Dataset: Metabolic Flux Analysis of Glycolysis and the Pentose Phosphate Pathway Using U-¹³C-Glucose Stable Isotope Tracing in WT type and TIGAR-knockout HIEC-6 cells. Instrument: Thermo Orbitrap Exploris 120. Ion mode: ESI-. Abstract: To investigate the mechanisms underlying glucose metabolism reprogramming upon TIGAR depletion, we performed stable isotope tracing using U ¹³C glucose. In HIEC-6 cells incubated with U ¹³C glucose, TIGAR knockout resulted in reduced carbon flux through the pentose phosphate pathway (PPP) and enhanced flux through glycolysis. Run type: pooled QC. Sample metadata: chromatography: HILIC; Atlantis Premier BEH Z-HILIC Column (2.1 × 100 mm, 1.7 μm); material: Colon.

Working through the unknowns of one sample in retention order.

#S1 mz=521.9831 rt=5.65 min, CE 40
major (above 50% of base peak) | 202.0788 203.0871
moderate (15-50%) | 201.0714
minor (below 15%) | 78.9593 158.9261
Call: Ion formula C10H15N5O14P3-; adduct and structure open.

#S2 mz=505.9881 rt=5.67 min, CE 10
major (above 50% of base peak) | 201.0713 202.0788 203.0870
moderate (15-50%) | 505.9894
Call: Likely copper adduct ion: CuC13H18N3O12Cl-. (p = 0.57)

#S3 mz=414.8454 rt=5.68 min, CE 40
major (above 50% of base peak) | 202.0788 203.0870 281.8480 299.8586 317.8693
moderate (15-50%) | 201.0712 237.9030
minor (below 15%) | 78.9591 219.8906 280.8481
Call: Likely inorganic or metal-containing ion. A better scan would help confirm this. (p = 0.78)

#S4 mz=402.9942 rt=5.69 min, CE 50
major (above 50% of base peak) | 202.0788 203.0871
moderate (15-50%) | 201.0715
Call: Ion formula C9H13N2O12P2-; adduct and structure open. Some main peaks are unassigned, so the spectrum may be mixed.

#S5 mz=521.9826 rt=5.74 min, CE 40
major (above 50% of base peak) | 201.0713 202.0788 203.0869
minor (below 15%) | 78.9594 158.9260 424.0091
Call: Ion formula C10H15N5O14P3-; adduct and structure open.

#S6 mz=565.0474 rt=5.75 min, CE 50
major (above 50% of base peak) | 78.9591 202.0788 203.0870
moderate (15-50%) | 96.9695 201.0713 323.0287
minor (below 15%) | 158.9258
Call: Likely formula C15H24N2O17P2 ([M-H]-, ion C15H23N2O17P2-). Class: Pyrimidine nucleotides. (p = 0.75).
Candidates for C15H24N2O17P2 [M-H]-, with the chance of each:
  30% Uridine diphosphate glucose, O=c1nc(O)ccn1C1OC(COP(=O)(O)OP(=O)(O)OC2OC(CO)C(O)C(O)C2O)C(O)C1O
  70% none of these
Assigned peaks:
  m/z 78.9591 O3P-
  m/z 96.9695 H2O4P-
  m/z 323.0287 C9H12N2O9P-

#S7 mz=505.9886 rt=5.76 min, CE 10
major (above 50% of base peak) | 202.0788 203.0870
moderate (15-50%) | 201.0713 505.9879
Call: Likely copper adduct ion: CuC13H18N3O12Cl-. (p = 0.57)

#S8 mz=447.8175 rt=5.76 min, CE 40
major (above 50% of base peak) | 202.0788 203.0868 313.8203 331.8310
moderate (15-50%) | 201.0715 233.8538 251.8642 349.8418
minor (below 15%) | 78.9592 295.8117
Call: Likely inorganic or metal-containing ion. (p = 0.80)

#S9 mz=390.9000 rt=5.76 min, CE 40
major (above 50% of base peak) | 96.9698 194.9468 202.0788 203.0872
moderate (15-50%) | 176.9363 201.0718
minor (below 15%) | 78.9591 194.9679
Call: Likely salt cluster ion: C4H11O12P2K2-. (p = 0.91)

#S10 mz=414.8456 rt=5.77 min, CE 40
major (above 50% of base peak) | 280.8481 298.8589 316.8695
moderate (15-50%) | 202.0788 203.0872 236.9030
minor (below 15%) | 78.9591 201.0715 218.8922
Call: Likely inorganic or metal-containing ion. (p = 0.80)

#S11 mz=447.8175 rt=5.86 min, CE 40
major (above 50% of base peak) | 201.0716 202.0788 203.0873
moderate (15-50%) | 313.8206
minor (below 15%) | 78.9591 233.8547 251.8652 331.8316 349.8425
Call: Likely inorganic or metal-containing ion. A better scan would help confirm this. (p = 0.78)

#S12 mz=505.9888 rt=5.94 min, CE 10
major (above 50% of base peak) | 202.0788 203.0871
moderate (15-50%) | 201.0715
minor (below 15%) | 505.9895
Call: Likely copper adduct ion: CuC13H18N3O12Cl-. (p = 0.57)

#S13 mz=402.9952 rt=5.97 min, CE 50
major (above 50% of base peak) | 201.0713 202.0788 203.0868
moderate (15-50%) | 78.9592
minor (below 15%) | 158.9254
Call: Ion formula C9H13N2O12P2-; adduct and structure open. Some main peaks are unassigned, so the spectrum may be mixed.

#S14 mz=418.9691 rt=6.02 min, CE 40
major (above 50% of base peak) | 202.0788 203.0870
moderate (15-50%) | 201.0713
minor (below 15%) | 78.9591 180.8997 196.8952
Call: Candidate ion formulas, none certain: C19H13BrClO4- (73% of fragment height).

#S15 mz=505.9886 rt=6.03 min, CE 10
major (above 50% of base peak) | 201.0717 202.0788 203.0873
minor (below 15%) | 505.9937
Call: Likely copper adduct ion: CuC13H18N3O12Cl-. (p = 0.57)
